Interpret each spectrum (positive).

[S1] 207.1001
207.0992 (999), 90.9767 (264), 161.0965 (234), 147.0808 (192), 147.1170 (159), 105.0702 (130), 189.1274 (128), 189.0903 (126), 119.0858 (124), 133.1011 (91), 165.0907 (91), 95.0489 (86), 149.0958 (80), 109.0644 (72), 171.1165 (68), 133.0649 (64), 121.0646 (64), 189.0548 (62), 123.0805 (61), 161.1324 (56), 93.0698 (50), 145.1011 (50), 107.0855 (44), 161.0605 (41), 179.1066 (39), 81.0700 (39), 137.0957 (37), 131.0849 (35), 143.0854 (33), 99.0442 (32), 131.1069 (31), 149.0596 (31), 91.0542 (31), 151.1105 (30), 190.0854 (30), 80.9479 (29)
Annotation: Tentative composition C10H16NaO3+. This spectrum alone may not be enough to confirm it. It comes off at 0.6 min.

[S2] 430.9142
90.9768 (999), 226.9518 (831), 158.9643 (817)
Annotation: Probably not a sample metabolite as such: salt cluster ion, C6H6O12Na7+. Estimated probability 0.84. It comes off at 0.6 min.

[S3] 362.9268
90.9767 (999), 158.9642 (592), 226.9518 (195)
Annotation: Likely inorganic or metal-containing ion. Estimated probability 0.80. It comes off at 0.6 min.

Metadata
Acquired on: Q Exactive
Study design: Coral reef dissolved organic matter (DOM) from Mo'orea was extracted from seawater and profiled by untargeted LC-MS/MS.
Run type: blank
Method: Q Exactive LC-MS/MS, PPL extract
Data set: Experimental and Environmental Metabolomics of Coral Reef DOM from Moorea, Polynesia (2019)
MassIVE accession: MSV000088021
